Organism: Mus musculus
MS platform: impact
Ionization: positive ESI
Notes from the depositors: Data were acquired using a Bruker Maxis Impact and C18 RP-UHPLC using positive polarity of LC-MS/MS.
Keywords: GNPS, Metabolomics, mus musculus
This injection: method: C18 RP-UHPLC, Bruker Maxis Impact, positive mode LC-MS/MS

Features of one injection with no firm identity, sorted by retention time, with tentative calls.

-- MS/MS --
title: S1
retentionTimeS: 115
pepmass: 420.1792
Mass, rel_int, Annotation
83.059, 64, 
84.043, 56, 
101.069, 57, 
126.052, 294, 
130.062, 96, 
132.077, 68, 
144.079, 67, C8H11NNa+
146.055, 202, C4H8N3O3+
153.062, 110, C5H10N2NaO2+
154.047, 60, 
159.088, 350, C8H12N2Na+
170.088, 345, C5H13N3NaO2+
171.072, 232, 
188.066, 999, 
188.098, 115, 
189.070, 80, 
198.083, 192, C6H13N3NaO3+
199.069, 73, C6H12N2NaO4+
205.092, 259, 
216.092, 100, 
292.123, 174, 
402.167, 110, C18H25N3NaO6+ loss of H2O
Assignment: Ion formula probably C18H27N3NaO7+. Another ion of the same compound would help confirm this. Confidence 0.78.

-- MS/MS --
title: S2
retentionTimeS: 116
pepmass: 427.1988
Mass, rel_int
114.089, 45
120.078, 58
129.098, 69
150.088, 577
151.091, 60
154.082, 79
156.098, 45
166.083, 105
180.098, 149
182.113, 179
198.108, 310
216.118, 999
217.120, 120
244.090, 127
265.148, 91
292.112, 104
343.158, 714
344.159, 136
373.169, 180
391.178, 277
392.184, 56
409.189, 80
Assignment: Neutral losses: 2 H2O to 391.178, 3 H2O to 373.169.

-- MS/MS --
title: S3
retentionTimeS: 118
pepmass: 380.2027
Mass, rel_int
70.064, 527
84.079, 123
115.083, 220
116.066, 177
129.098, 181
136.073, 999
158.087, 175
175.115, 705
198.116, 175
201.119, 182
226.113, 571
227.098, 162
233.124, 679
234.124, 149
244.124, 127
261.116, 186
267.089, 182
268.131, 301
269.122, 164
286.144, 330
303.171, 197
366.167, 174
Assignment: Candidate ion formulas, none certain: C17H35NO4PS+, score 0.14. By mass alone: 70.064 C4H8N+. Often a marker: 70.064 (proline immonium); isomers are possible.

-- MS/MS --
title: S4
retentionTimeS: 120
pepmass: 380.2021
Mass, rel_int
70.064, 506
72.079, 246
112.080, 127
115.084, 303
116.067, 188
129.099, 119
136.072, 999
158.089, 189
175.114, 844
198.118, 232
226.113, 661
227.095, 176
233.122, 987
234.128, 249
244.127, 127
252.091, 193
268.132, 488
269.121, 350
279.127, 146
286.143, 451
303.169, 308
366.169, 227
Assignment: Candidate ion formulas, none certain: C19H30N3O3S+, score 0.09. By mass alone: 72.079 C4H10N+, 70.064 C4H8N+. Often a marker: 70.064 (proline immonium); isomers are possible.

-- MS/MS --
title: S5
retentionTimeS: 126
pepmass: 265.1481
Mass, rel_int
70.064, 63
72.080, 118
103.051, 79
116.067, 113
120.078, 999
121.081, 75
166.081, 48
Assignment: By mass alone: 72.080 C4H10N+, 70.064 C4H8N+.

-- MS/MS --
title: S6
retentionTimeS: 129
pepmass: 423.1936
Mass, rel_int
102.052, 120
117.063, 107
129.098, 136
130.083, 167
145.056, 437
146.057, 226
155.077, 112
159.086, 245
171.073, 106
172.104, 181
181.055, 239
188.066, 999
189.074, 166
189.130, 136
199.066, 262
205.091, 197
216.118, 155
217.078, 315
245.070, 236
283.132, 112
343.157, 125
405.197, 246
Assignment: No confident match or formula.

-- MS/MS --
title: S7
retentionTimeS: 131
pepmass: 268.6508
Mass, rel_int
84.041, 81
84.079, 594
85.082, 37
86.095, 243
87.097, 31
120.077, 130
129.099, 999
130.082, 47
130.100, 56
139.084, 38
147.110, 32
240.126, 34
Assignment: No annotation.

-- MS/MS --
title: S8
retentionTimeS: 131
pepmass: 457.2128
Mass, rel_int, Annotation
107.046, 100, C2H7N2O3+
120.078, 181, C3H10N3O2+
121.062, 109, C3H9N2O3+
129.099, 90, 
136.072, 525, C3H10N3O3+
138.050, 98, 
187.070, 152, C7H11N2O4+
198.109, 87, C5H16N3O5+
210.106, 127, C10H16N3S+
212.122, 116, 
214.079, 247, 
216.118, 194, 
262.099, 144, C13H16N3OS+ loss of C7H17NO5
280.111, 492, C13H18N3O2S+ loss of C7H15NO4
281.114, 112, 
295.154, 121, 
327.159, 102, 
373.166, 999, 
374.169, 193, 
403.178, 194, C20H27N4O3S+ loss of 3 H2O
421.188, 296, C20H29N4O4S+ loss of 2 H2O
422.190, 96, 
Assignment: Ion formula probably C20H33N4O6S+. Another ion of the same compound would help confirm this. Confidence 0.71.
